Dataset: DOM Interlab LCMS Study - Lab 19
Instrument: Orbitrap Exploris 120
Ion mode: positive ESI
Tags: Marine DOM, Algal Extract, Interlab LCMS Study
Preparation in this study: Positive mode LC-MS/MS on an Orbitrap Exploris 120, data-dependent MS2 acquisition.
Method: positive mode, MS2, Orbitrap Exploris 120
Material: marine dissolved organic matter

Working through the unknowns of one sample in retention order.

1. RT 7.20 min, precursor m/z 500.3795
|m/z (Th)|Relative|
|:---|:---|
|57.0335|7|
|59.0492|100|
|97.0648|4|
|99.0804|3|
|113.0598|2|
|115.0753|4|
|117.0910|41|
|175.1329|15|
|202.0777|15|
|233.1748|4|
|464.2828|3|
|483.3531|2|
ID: [M+NH4]+ of C24H50O9; best candidate, uncertain: PPG (8), CC(O)COC(C)COC(C)COC(C)COC(C)COC(C)COC(C)COC(C)CO.
Candidates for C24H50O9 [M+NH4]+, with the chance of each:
PPG (8), CC(O)COC(C)COC(C)COC(C)COC(C)COC(C)COC(C)COC(C)CO, p=0.70
CC(O)COC(C)COC(C)COC(C)COCC(C)OCC(C)OCC(C)OCC(C)O, p=0.06
something else, p=0.24
Annotated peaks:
57.0335: C3H5O+
59.0492: C3H7O+
117.0910: C6H13O2+
175.1329: C9H19O3+

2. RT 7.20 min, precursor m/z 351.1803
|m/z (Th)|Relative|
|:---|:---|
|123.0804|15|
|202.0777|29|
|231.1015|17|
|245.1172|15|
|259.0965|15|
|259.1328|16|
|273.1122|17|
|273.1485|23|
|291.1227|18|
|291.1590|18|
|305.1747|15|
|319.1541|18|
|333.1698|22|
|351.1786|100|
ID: Best ion formula, uncertain: C19H27O6+. The call may need more than this one scan.
Annotated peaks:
231.1015: C14H15O3+ (loss of C5H12O3)
245.1172: C15H17O3+ (loss of C4H10O3)
259.1328: C16H19O3+ (loss of C3H8O3)
273.1122: C16H17O4+ (loss of C3H10O2)
273.1485: C17H21O3+ (loss of C2H6O3)
291.1227: C16H19O5+ (loss of C3H8O)
291.1590: C17H23O4+ (loss of C2H4O2)
305.1747: C18H25O4+ (loss of CH2O2)
319.1541: C18H23O5+ (loss of CH4O)
333.1698: C19H25O5+ (loss of H2O)
351.1786: C19H27O6+ (precursor)

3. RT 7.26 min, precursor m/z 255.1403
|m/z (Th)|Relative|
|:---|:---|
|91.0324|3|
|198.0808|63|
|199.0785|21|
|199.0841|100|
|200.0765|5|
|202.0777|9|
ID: Best ion formula, uncertain: C14H21O4+. The selected precursor is its M+2 isotope peak.

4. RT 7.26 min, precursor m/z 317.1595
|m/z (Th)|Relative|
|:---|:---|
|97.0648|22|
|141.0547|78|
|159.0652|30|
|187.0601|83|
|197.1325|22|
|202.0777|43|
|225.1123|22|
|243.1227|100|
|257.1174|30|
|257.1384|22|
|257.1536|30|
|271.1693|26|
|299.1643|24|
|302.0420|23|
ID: C15H25O7+; most likely C15H24O7 as [M+H]+. No structure assigned.
Annotated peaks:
97.0648: C6H9O+
141.0547: C7H9O3+ (loss of C8H16O4)
159.0652: C7H11O4+ (loss of C8H14O3)
187.0601: C8H11O5+ (loss of C7H14O2)
225.1123: C12H17O4+ (loss of C3H8O3)
243.1227: C12H19O5+ (loss of C3H6O2)
257.1384: C13H21O5+ (loss of C2H4O2)

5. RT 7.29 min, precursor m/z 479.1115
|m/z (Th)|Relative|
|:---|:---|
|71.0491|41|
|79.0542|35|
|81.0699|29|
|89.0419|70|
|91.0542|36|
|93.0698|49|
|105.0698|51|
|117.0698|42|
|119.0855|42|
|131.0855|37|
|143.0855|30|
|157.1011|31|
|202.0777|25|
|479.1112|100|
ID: Low-mass fragments fit 157.1011 C12H13+, 143.0855 C11H11+, 131.0855 C10H11+, 119.0855 C9H11+, 117.0698 C9H9+, 105.0698 C8H9+, 93.0698 C7H9+, 91.0542 C7H7+, 81.0699 C6H9+, 79.0542 C6H7+, 71.0491 C4H7O+. Commonly read as 91.0542 (benzyl or tropylium), though other structures fit. Tentative formulas, best first: C21H23N2O9S+ (score 0.40, explains 100%).

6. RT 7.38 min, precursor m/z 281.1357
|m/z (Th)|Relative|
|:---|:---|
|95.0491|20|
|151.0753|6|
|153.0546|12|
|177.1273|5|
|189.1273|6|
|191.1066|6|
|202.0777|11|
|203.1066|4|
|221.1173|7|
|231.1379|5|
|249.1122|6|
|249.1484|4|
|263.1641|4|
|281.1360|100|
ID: Best ion formula, uncertain: C13H22NaO5+. This ion alone may not settle the call.
Annotated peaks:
95.0491: C6H7O+ (loss of C7H15NaO4)
151.0753: C9H11O2+ (loss of C4H11NaO3)
153.0546: C8H9O3+ (loss of C5H13NaO2)
177.1273: C12H17O+ (loss of CH5NaO4)
189.1273: C13H17O+ (loss of H5NaO4)
191.1066: C12H15O2+ (loss of CH7NaO3)
203.1066: C13H15O2+ (loss of H7NaO3)
221.1173: C13H17O3+ (loss of H5NaO2)
281.1360: C13H22NaO5+ (precursor)

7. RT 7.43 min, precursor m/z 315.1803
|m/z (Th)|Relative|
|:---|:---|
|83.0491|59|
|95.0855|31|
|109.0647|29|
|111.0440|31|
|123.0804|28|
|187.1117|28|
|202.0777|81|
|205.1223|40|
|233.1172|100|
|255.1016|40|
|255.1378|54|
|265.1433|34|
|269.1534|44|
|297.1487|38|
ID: Best ion formula, uncertain: C16H27O6+.
Annotated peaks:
83.0491: C5H7O+
95.0855: C7H11+
109.0647: C7H9O+
111.0440: C6H7O2+
187.1117: C13H15O+ (loss of C3H12O5)
205.1223: C13H17O2+ (loss of C3H10O4)
233.1172: C14H17O3+ (loss of C2H10O3)
265.1433: C15H21O4+ (loss of CH6O2)

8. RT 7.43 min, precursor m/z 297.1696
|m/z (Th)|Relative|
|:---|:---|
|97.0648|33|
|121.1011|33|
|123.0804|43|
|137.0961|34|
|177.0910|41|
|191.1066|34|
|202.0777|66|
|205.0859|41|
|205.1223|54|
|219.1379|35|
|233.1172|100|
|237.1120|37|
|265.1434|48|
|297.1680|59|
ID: C16H25O5+; most likely C16H24O5 as [M+H]+. No structure assigned.
Annotated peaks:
97.0648: C6H9O+
177.0910: C11H13O2+ (loss of C5H12O3)
191.1066: C12H15O2+ (loss of C4H10O3)
205.1223: C13H17O2+ (loss of C3H8O3)
219.1379: C14H19O2+ (loss of C2H6O3)
233.1172: C14H17O3+ (loss of C2H8O2)
237.1120: C13H17O4+ (loss of C3H8O)
265.1434: C15H21O4+ (loss of CH4O)
297.1680: C16H25O5+ (precursor)

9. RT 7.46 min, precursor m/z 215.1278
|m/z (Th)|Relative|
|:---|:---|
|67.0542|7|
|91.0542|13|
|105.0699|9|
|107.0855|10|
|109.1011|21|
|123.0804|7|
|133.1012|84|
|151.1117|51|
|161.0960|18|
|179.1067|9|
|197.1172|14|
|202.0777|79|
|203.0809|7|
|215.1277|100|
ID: Tentatively the lipid FA 11:2;O2 (C11H18O4, [M+H]+).
Annotated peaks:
67.0542: C5H7+ (loss of C6H12O4)
91.0542: C7H7+ (loss of C4H12O4)
105.0699: C8H9+ (loss of C3H10O4)
107.0855: C8H11+ (loss of C3H8O4)
109.1011: C8H13+ (loss of C3H6O4)
133.1012: C10H13+ (loss of CH6O4)
151.1117: C10H15O+ (loss of CH2O2 + H2O)
161.0960: C11H13O+ (loss of 3 H2O)
179.1067: C11H15O2+ (loss of 2 H2O)
197.1172: C11H17O3+ (loss of H2O)
215.1277: C11H19O4+ (precursor)

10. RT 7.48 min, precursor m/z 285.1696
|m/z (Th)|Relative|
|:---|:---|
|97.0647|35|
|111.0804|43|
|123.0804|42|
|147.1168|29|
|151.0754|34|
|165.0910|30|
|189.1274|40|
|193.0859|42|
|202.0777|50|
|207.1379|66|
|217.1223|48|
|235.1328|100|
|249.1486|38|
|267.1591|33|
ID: C15H25O5+; most likely C15H24O5 as [M+H]+. No structure assigned.
Annotated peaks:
97.0647: C6H9O+ (loss of C9H16O4)
111.0804: C7H11O+ (loss of C8H14O4)
147.1168: C11H15+ (loss of C4H10O5)
151.0754: C9H11O2+ (loss of C6H14O3)
165.0910: C10H13O2+ (loss of C5H12O3)
189.1274: C13H17O+ (loss of C2H8O4)
207.1379: C13H19O2+ (loss of C2H6O3)
217.1223: C14H17O2+ (loss of CH8O3)
235.1328: C14H19O3+ (loss of CH6O2)
249.1486: C15H21O3+ (loss of 2 H2O)
267.1591: C15H23O4+ (loss of H2O)

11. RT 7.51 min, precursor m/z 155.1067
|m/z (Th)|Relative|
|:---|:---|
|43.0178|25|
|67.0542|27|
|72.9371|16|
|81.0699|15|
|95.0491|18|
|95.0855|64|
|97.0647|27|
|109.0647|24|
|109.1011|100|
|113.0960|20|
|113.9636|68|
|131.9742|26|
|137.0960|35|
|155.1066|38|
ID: Ion formula C9H15O2+; adduct and structure open. This scan alone may not settle the call.
Annotated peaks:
43.0178: C2H3O+ (loss of C7H12O)
67.0542: C5H7+ (loss of C4H8O2)
81.0699: C6H9+ (loss of C3H6O2)
95.0491: C6H7O+ (loss of C3H8O)
95.0855: C7H11+ (loss of C2H4O2)
97.0647: C6H9O+ (loss of C3H6O)
109.0647: C7H9O+ (loss of C2H6O)
109.1011: C8H13+ (loss of CH2O2)
113.0960: C7H13O+ (loss of C2H2O)
155.1066: C9H15O2+ (precursor)

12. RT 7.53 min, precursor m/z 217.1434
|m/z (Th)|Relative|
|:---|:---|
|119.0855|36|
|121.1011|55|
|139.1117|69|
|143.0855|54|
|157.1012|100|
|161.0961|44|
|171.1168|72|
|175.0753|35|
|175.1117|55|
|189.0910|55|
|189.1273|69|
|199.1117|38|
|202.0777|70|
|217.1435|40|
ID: C11H21O4+; most likely C11H20O4 as [M+H]+. No structure assigned.

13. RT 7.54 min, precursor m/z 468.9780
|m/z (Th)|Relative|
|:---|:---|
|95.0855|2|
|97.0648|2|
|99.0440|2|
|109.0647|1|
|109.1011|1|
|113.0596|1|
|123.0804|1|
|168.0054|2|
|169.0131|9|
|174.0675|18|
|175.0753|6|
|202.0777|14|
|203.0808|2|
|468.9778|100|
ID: Low-mass fragments fit 113.0596 C6H9O2+, 109.1011 C8H13+, 109.0647 C7H9O+, 99.0440 C5H7O2+, 97.0648 C6H9O+, 95.0855 C7H11+.

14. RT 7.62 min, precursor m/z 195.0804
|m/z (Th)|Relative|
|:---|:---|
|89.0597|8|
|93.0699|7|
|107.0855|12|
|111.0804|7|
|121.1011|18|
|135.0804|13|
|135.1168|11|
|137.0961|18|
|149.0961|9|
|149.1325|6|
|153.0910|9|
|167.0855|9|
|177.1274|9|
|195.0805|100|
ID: Best ion formula, uncertain: C14H11O+.

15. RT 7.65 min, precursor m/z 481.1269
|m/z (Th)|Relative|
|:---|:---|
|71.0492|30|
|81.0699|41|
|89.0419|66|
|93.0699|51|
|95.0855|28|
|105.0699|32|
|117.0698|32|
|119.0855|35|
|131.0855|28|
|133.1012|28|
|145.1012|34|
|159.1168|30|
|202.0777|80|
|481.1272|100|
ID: Low-mass fragments fit 159.1168 C12H15+, 145.1012 C11H13+, 133.1012 C10H13+, 131.0855 C10H11+, 119.0855 C9H11+, 117.0698 C9H9+, 105.0699 C8H9+, 95.0855 C7H11+, 93.0699 C7H9+, 81.0699 C6H9+, 71.0492 C4H7O+. Tentative formulas, best first: C21H30BrN4O2S+ (score 0.13, explains 100%).

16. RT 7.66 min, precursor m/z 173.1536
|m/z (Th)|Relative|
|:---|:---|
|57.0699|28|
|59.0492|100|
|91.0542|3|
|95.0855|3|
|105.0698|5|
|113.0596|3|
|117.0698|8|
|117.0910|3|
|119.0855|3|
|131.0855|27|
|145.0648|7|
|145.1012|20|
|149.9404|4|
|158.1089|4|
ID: C10H21O2+; most likely C10H20O2 as [M+H]+. No structure assigned.
Candidates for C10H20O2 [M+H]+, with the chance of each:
Heptanal propyleneglycol acetal, CCCCCCC1OCC(C)O1, p=0.18
2,4-dimethyl-2-pentyl-1,3-dioxolane, CCCCCC1(C)OCC(C)O1, p=0.05
something else, p=0.77
Annotated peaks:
57.0699: C4H9+ (loss of C6H12O2)
59.0492: C3H7O+ (loss of C7H14O)

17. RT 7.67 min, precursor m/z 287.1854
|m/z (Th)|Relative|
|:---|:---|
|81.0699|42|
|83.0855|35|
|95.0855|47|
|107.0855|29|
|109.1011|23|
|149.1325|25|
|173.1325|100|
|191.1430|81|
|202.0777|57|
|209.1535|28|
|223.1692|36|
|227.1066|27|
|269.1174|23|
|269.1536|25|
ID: C15H27O5+; most likely C15H26O5 as [M+H]+. No structure assigned.
Annotated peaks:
81.0699: C6H9+
83.0855: C6H11+
95.0855: C7H11+ (loss of C8H16O5)
107.0855: C8H11+ (loss of C7H16O5)
109.1011: C8H13+ (loss of C7H14O5)
149.1325: C11H17+ (loss of C4H10O5)
173.1325: C13H17+ (loss of C2H10O5)
191.1430: C13H19O+ (loss of C2H8O4)
209.1535: C13H21O2+ (loss of C2H6O3)
223.1692: C14H23O2+ (loss of CH2O2 + H2O)

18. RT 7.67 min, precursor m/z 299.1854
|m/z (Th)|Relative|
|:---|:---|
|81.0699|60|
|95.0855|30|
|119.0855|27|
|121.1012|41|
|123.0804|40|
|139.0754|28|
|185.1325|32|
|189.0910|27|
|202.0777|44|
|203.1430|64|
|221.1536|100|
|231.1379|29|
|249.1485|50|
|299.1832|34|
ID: C16H27O5+; most likely C16H26O5 as [M+H]+. No structure assigned.
Annotated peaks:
81.0699: C6H9+
95.0855: C7H11+
119.0855: C9H11+ (loss of C7H16O5)
139.0754: C8H11O2+ (loss of C8H16O3)
185.1325: C14H17+ (loss of C2H10O5)
203.1430: C14H19O+ (loss of C2H8O4)
221.1536: C14H21O2+ (loss of C2H6O3)
231.1379: C15H19O2+ (loss of CH8O3)
249.1485: C15H21O3+ (loss of CH6O2)
299.1832: C16H27O5+ (precursor)

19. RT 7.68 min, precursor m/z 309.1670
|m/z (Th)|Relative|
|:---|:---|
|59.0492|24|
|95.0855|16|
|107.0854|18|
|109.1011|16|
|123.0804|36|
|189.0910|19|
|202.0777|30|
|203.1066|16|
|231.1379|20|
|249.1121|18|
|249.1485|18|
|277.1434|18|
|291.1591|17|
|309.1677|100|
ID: C15H26NaO5+; most likely C15H26O5 as [M+Na]+. No structure assigned. This ion alone may not settle the call.
Annotated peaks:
59.0492: C3H7O+
95.0855: C7H11+
107.0854: C8H11+
109.1011: C8H13+
189.0910: C12H13O2+ (loss of C3H13NaO3)
203.1066: C13H15O2+ (loss of C2H11NaO3)
231.1379: C15H19O2+ (loss of H7NaO3)
249.1485: C15H21O3+ (loss of H5NaO2)
309.1677: C15H26NaO5+ (precursor)

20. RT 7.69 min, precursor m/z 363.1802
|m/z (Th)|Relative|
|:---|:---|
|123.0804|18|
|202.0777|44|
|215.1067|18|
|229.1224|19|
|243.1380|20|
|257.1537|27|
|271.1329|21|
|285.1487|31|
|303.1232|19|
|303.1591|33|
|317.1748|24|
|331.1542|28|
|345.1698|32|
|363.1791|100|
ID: C20H27O6+; most likely C20H26O6 as [M+H]+. No structure assigned.
Annotated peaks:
215.1067: C14H15O2+ (loss of C6H12O4)
229.1224: C15H17O2+ (loss of C5H10O4)
243.1380: C16H19O2+ (loss of C4H8O4)
257.1537: C17H21O2+ (loss of C3H6O4)
271.1329: C17H19O3+ (loss of C3H8O3)
285.1487: C18H21O3+ (loss of C2H6O3)
303.1232: C17H19O5+ (loss of C3H8O)
303.1591: C18H23O4+ (loss of C2H4O2)
317.1748: C19H25O4+ (loss of CH2O2)
331.1542: C19H23O5+ (loss of CH4O)
345.1698: C20H25O5+ (loss of H2O)
363.1791: C20H27O6+ (precursor)

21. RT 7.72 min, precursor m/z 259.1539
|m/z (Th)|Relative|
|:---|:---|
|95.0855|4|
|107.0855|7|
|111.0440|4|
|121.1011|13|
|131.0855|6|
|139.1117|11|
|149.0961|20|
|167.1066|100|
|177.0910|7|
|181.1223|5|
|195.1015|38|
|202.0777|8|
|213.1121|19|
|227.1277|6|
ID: [M+H]+ of C13H22O5; a weak lead is dimethyl 4-oxoundecanedioate, COC(=O)CCCCCCC(=O)CCC(=O)OC or something close to it.
Candidates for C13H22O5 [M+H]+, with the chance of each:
dimethyl 4-oxoundecanedioate, COC(=O)CCCCCCC(=O)CCC(=O)OC, p=0.14
something else, p=0.86
Annotated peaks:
95.0855: C7H11+ (loss of C6H12O5)
107.0855: C8H11+ (loss of C5H12O5)
111.0440: C6H7O2+ (loss of C7H16O3)
131.0855: C10H11+ (loss of C3H12O5)
139.1117: C9H15O+ (loss of C4H8O4)
149.0961: C10H13O+ (loss of C3H10O4)
167.1066: C10H15O2+ (loss of C3H8O3)
177.0910: C11H13O2+ (loss of C2H10O3)
181.1223: C11H17O2+ (loss of C2H6O3)
195.1015: C11H15O3+ (loss of C2H8O2)
213.1121: C11H17O4+ (loss of C2H6O)
227.1277: C12H19O4+ (loss of CH4O)

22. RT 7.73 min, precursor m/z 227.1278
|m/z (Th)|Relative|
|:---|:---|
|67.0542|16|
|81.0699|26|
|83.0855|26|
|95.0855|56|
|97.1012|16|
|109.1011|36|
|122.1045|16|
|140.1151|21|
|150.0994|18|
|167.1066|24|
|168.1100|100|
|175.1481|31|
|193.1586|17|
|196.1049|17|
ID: C12H19O4+; most likely C12H18O4 as [M+H]+. No structure assigned. Much of the strong signal is not assigned to this ion.

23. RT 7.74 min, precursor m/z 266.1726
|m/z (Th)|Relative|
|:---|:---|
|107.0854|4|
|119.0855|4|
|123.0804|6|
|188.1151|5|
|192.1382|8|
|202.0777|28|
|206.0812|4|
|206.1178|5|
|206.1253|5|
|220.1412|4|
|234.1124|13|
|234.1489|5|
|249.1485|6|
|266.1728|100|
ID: Ion formula C13H25NNaO3+; adduct and structure open. This ion alone may not settle the call.

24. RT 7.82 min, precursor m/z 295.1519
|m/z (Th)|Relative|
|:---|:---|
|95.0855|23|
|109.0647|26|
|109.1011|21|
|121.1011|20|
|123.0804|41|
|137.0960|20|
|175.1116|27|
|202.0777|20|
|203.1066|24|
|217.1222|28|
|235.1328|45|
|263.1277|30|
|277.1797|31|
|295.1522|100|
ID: C14H24NaO5+; most likely C14H24O5 as [M+Na]+. No structure assigned. This scan alone may not settle the call.
Annotated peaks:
95.0855: C7H11+
109.0647: C7H9O+ (loss of C7H15NaO4)
109.1011: C8H13+ (loss of C6H11NaO5)
175.1116: C12H15O+ (loss of C2H9NaO4)
203.1066: C13H15O2+ (loss of CH9NaO3)
217.1222: C14H17O2+ (loss of H7NaO3)
235.1328: C14H19O3+ (loss of H5NaO2)
295.1522: C14H24NaO5+ (precursor)

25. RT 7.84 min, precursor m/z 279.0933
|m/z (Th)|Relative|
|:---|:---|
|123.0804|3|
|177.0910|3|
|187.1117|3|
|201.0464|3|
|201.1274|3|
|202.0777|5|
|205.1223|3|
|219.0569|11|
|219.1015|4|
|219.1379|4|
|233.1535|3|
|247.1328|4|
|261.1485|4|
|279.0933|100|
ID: Best ion formula, uncertain: C18H16OP+. The call may need more than this one scan.

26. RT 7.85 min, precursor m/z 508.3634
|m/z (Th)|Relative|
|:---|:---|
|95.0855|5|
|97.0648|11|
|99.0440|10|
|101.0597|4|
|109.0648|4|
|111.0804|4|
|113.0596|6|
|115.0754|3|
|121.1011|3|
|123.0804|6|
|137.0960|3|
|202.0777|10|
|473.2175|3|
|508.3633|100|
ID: Best ion formula, uncertain: C29H50NO6+.
Annotated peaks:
95.0855: C7H11+
97.0648: C6H9O+
99.0440: C5H7O2+
101.0597: C5H9O2+
109.0648: C7H9O+
111.0804: C7H11O+
113.0596: C6H9O2+
115.0754: C6H11O2+
508.3633: C29H50NO6+ (precursor)

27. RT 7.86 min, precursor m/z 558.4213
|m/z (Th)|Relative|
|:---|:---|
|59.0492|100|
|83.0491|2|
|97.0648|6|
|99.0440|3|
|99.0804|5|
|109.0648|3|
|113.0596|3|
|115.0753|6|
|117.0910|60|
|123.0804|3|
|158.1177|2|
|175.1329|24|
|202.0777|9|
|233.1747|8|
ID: [M+NH4]+ of C27H56O10, probably PPG (9), CC(O)COC(C)COC(C)COC(C)COC(C)COC(C)COC(C)COC(C)COC(C)CO.
Candidates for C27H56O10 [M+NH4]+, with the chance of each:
PPG (9), CC(O)COC(C)COC(C)COC(C)COC(C)COC(C)COC(C)COC(C)COC(C)CO, p=0.88
something else, p=0.12
Annotated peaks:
59.0492: C3H7O+
97.0648: C6H9O+
99.0804: C6H11O+
115.0753: C6H11O2+
117.0910: C6H13O2+
175.1329: C9H19O3+
233.1747: C12H25O4+

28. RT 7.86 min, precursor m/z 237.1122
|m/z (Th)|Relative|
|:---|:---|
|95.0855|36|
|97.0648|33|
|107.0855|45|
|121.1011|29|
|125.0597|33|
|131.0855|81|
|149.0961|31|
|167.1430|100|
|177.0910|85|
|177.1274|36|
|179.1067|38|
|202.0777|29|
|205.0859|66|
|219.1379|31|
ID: Ion formula C13H17O4+; adduct and structure open.
Annotated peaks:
95.0855: C7H11+ (loss of C6H6O4)
97.0648: C6H9O+ (loss of C7H8O3)
107.0855: C8H11+ (loss of C5H6O4)
125.0597: C7H9O2+ (loss of C6H8O2)
131.0855: C10H11+ (loss of C3H6O4)
149.0961: C10H13O+ (loss of C3H4O3)
177.0910: C11H13O2+ (loss of C2H4O2)
179.1067: C11H15O2+ (loss of C2H2O2)
205.0859: C12H13O3+ (loss of CH4O)

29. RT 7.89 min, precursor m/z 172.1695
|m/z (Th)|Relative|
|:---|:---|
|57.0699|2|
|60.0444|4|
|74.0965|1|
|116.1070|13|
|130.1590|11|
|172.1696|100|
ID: [M+H]+ of C10H21NO, probably N,N-Dibutylacetamide, CCCCN(CCCC)C(C)=O.
Candidates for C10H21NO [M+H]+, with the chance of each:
N,N-Dibutylacetamide, CCCCN(CCCC)C(C)=O, p=0.71
something else, p=0.29
Annotated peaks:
57.0699: C4H9+ from *CCCC
60.0444: C2H6NO+ (loss of C8H16)
74.0965: C4H12N+ (loss of C6H10O)
116.1070: C6H14NO+ from *N(CCCC)C(C)=O
130.1590: C8H20N+ (loss of C2H2O)
172.1696: C10H22NO+ (precursor)
